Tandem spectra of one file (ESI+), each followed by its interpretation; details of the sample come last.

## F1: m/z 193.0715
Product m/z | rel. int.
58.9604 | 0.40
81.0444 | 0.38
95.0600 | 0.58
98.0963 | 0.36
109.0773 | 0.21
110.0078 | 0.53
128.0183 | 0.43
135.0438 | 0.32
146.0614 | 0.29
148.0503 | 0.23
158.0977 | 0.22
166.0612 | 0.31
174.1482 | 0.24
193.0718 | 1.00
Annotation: Best ion formula, uncertain: C8H9N4O2+. Eluted at 5.2 min.

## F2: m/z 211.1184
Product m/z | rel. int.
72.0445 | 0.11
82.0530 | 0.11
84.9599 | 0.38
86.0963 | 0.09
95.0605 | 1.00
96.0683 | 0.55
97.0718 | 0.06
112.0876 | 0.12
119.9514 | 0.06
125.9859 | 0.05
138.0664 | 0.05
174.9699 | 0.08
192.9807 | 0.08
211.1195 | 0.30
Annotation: Best ion formula, uncertain: C9H15N4O2+. Eluted at 3.0 min.
Fragment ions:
- m/z 72.0445 C3H6NO+
- m/z 86.0963 C5H12N+
- m/z 95.0605 C5H7N2+
- m/z 112.0876 C5H10N3+
- m/z 138.0664 C6H8N3O+
- m/z 211.1195 C9H15N4O2+ precursor

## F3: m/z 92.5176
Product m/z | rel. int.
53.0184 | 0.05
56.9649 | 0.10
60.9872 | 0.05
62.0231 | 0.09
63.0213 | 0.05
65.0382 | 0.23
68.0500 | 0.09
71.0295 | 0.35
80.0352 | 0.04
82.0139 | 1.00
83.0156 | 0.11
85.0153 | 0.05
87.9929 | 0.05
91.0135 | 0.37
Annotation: No annotation. Eluted at 4.6 min.

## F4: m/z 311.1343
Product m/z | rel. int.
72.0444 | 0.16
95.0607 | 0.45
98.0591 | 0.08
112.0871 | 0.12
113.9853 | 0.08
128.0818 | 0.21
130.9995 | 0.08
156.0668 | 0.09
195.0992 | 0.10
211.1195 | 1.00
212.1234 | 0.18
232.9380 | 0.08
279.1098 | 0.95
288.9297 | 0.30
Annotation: Losses from the precursor: CH4O to 279.1098. Low-mass fragments fit 128.0818 C5H10N3O+, 112.0871 C5H10N3+, 95.0607 C5H7N2+, 72.0444 C3H6NO+. Ranked ion formulas (unconfirmed): C13H19N4O5+ (57% of fragment height). Eluted at 4.2 min.

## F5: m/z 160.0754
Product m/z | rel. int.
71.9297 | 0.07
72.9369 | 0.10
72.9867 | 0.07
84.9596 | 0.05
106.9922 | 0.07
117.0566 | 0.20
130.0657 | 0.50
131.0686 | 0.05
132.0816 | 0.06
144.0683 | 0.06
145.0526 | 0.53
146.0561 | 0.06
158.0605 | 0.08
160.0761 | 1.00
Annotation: C10H10NO+; most likely C10H9NO as [M+H]+. No structure assigned. Eluted at 5.9 min.
Fragment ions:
- m/z 117.0566 C8H7N+•
- m/z 130.0657 C9H8N+
- m/z 132.0816 C9H10N+
- m/z 145.0526 C9H7NO+•
- m/z 160.0761 C10H10NO+ precursor

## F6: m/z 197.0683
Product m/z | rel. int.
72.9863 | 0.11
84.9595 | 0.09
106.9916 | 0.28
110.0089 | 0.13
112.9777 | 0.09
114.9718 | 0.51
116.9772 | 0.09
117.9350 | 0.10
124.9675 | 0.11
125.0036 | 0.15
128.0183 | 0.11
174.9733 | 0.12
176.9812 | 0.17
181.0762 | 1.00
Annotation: Best ion formula, uncertain: C10H10N2NaO+. This ion alone may not settle the call. Much of the strong signal is not assigned to this ion. Eluted at 5.8 min.

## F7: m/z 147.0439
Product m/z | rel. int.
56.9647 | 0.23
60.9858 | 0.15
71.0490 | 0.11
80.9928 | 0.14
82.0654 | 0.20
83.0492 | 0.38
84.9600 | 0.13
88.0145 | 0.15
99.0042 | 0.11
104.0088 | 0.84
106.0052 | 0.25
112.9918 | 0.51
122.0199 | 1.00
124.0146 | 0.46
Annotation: Low-mass fragments fit 83.0492 C5H7O+, 82.0654 C5H8N+, 71.0490 C4H7O+. Eluted at 4.5 min.

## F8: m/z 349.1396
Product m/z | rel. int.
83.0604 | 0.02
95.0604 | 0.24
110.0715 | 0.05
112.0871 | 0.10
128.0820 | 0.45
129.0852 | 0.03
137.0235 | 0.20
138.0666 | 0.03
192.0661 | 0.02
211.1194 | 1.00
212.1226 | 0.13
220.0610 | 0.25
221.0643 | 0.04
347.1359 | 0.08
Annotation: Low-mass fragments fit 128.0820 C5H10N3O+, 112.0871 C5H10N3+, 95.0604 C5H7N2+. Eluted at 5.1 min.

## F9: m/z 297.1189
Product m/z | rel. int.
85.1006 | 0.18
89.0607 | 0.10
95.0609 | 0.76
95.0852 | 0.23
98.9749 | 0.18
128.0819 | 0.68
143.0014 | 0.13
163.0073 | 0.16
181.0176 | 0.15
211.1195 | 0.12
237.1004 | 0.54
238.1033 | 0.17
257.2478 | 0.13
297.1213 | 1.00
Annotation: Losses from the precursor: C3H2O3 to 211.1195. Low-mass fragments fit 128.0819 C5H10N3O+, 95.0852 C7H11+, 95.0609 C5H7N2+. Ranked ion formulas (unconfirmed): C12H17N4O5+ (49% of fragment height). Eluted at 3.9 min.

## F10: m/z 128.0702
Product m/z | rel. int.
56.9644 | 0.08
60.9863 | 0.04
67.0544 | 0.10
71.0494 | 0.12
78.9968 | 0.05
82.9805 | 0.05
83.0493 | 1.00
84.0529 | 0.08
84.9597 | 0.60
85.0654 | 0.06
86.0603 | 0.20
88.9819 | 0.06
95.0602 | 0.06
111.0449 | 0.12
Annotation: C6H10NO2+; most likely C6H9NO2 as [M+H]+. No structure assigned. Eluted at 4.5 min.
Fragment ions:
- m/z 67.0544 C5H7+
- m/z 71.0494 C4H7O+
- m/z 83.0493 C5H7O+
- m/z 85.0654 C5H9O+
- m/z 86.0603 C4H8NO+
- m/z 111.0449 C6H7O2+

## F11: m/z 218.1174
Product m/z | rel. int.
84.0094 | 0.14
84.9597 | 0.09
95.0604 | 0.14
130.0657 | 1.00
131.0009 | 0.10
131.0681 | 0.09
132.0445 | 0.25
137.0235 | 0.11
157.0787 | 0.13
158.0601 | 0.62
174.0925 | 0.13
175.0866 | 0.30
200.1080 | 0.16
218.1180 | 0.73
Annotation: C13H16NO2+; most likely C13H15NO2 as [M+H]+. No structure assigned. Eluted at 4.5 min.
Fragment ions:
- m/z 130.0657 C9H8N+
- m/z 132.0445 C8H6NO+
- m/z 158.0601 C10H8NO+
- m/z 174.0925 C11H12NO+
- m/z 200.1080 C13H14NO+
- m/z 218.1180 C13H16NO2+ precursor

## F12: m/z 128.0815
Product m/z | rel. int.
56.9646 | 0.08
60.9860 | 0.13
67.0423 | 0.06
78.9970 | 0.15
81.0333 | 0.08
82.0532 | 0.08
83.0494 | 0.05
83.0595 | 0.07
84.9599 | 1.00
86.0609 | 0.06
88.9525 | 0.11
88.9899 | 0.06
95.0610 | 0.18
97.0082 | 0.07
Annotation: C5H10N3O+; most likely C5H9N3O as [M+H]+. No structure assigned. Much of the strong signal is not assigned to this ion. Eluted at 5.1 min.

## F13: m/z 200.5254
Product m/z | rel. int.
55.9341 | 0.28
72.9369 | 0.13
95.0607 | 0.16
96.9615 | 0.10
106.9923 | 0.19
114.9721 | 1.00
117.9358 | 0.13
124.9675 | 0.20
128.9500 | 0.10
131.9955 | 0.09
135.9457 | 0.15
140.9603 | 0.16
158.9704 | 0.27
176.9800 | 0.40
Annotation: Reads as inorganic or metal-containing ion. Eluted at 5.1 min.

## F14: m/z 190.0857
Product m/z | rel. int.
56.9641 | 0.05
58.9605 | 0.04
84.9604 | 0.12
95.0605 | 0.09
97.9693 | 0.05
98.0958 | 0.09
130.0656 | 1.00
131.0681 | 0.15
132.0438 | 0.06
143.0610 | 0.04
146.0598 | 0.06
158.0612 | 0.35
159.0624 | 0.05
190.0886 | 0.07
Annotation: C11H12NO2+; most likely C11H11NO2 as [M+H]+. No structure assigned. Eluted at 5.1 min.
Fragment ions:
- m/z 130.0656 C9H8N+
- m/z 132.0438 C8H6NO+
- m/z 146.0598 C9H8NO+
- m/z 158.0612 C10H8NO+
- m/z 190.0886 C11H12NO2+ precursor

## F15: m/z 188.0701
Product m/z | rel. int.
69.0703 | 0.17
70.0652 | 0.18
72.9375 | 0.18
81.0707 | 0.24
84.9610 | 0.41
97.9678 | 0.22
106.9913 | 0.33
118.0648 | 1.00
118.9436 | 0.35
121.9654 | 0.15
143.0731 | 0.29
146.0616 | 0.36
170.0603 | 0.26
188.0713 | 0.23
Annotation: The ion is C11H10NO2+. Much of the strong signal is not assigned to this ion. Eluted at 3.1 min.

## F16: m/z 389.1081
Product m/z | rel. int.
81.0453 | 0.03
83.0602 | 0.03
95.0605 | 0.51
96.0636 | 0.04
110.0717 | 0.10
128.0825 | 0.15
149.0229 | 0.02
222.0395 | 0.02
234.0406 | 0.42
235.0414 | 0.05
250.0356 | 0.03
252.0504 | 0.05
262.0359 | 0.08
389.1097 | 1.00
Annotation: Reads as metal adduct ion. Eluted at 5.7 min.

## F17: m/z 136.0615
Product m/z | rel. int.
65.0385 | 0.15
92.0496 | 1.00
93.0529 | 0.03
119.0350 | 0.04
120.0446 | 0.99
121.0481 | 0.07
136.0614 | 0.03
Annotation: Best ion formula, uncertain: C5H6N5+. Much of the strong signal is not assigned to this ion. Eluted at 4.8 min.

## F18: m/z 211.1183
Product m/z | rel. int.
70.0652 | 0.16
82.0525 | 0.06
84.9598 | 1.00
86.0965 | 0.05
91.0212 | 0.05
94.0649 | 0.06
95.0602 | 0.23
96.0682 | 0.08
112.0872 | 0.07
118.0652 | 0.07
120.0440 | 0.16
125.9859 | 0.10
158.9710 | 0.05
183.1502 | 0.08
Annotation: Low-mass fragments fit 112.0872 C5H10N3+, 95.0602 C5H7N2+, 94.0649 C6H8N+, 86.0965 C5H12N+, 70.0652 C4H8N+. Eluted at 3.8 min.

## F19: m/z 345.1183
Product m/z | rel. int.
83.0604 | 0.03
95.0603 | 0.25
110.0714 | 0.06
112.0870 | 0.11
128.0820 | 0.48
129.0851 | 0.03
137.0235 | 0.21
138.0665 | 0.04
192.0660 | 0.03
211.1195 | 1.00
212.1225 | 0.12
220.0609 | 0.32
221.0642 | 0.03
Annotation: Ranked ion formulas (unconfirmed): C16H17N4O5+ (86% of fragment height). Top candidate: [M+H]+ of C16H16N4O5. Assuming C16H17N4O5+: fragments: 220.0609 C11H10NO4+, 137.0235 C7H5O3+, 128.0820 C5H10N3O+, 112.0870 C5H10N3+, 110.0714 C5H8N3+, 95.0603 C5H7N2+. Eluted at 3.1 min.

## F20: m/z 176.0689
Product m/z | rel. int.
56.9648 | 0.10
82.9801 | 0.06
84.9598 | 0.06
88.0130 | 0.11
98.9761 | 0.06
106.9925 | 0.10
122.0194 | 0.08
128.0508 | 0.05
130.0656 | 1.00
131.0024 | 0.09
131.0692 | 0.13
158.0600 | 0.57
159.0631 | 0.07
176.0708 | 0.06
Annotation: Losses from the precursor: H2O to 158.0600. Eluted at 5.2 min.

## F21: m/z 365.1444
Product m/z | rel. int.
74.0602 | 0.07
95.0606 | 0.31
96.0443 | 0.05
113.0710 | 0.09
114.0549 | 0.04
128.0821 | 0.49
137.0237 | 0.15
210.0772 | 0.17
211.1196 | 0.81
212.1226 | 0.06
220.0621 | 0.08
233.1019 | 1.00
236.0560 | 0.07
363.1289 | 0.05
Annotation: Best ion formula, uncertain: C16H21N4O6+. Eluted at 5.1 min.
Fragment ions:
- m/z 74.0602 C3H8NO+
- m/z 95.0606 C5H7N2+
- m/z 96.0443 C5H6NO+
- m/z 113.0710 C5H9N2O+
- m/z 114.0549 C5H8NO2+
- m/z 128.0821 C5H10N3O+
- m/z 137.0237 C7H5O3+
- m/z 210.0772 C10H12NO4+
- m/z 211.1196 C9H15N4O2+
- m/z 233.1019 C10H17O6+
- m/z 236.0560 C11H10NO5+

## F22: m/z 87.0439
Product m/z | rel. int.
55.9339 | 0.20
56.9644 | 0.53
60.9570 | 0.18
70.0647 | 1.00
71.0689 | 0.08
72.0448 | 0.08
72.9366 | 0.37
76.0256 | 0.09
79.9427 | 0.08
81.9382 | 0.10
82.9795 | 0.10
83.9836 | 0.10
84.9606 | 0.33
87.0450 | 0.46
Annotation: No confident match or formula. Eluted at 3.9 min.

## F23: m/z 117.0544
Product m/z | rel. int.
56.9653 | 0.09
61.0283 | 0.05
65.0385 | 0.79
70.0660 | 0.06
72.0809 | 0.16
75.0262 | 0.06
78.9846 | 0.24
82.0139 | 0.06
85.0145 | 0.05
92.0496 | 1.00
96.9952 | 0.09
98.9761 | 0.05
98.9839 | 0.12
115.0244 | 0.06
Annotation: Best ion formula, uncertain: C5H9O3+. This spectrum alone may not be enough to confirm it. Much of the strong signal is not assigned to this ion. Eluted at 2.7 min.

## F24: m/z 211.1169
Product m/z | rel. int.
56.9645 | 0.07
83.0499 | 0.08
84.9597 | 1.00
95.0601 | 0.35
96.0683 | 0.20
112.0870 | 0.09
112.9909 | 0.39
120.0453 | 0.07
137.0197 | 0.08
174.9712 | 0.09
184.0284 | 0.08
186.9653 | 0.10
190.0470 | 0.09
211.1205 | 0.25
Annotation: Low-mass fragments fit 112.0870 C5H10N3+, 95.0601 C5H7N2+, 83.0499 C5H7O+. Eluted at 4.7 min.

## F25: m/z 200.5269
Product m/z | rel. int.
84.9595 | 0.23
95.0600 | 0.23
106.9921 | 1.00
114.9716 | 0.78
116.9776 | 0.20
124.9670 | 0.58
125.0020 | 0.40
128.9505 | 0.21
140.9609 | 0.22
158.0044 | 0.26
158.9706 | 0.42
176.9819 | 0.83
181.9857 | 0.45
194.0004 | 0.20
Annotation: Unassigned. Eluted at 3.1 min.

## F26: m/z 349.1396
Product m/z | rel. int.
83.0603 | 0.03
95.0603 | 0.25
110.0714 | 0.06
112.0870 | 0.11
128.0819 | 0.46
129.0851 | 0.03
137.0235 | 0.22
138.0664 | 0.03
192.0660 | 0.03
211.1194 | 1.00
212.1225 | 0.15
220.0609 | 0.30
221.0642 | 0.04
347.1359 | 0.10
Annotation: Low-mass fragments fit 128.0819 C5H10N3O+, 112.0870 C5H10N3+, 110.0714 C5H8N3+, 95.0603 C5H7N2+. Eluted at 3.0 min.

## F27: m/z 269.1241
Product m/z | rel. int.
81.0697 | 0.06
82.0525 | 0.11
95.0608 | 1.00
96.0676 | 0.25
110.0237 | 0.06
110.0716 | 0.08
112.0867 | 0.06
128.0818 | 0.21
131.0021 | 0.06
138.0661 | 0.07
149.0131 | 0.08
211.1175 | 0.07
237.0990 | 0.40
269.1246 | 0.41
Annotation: Best ion formula, uncertain: C11H17N4O4+. Eluted at 4.3 min.
Fragment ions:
- m/z 81.0697 C6H9+
- m/z 95.0608 C5H7N2+
- m/z 110.0237 C5H4NO2+
- m/z 110.0716 C5H8N3+
- m/z 112.0867 C5H10N3+
- m/z 128.0818 C5H10N3O+
- m/z 138.0661 C6H8N3O+
- m/z 237.0990 C10H13N4O3+
- m/z 269.1246 C11H17N4O4+ precursor

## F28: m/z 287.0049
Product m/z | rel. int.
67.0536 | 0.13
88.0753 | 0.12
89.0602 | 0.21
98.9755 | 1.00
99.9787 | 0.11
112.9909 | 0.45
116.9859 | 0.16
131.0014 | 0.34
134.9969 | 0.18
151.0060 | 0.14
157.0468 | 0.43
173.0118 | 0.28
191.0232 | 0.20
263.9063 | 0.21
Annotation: Not annotated. Eluted at 3.6 min.

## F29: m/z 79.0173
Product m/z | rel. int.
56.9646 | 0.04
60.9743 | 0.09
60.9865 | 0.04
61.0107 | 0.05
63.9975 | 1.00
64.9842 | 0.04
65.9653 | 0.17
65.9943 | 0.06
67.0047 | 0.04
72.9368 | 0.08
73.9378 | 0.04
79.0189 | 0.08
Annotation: Best ion formula, uncertain: C5H3O+. This ion alone may not settle the call. Much of the strong signal is not assigned to this ion. Eluted at 3.2 min.

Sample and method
Species: Pseudomonas putida
Mass spectrometer: maXis
Preparation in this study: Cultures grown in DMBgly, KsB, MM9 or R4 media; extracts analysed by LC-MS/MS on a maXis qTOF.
Strain: BW11M1
Medium: DMBgly
Project: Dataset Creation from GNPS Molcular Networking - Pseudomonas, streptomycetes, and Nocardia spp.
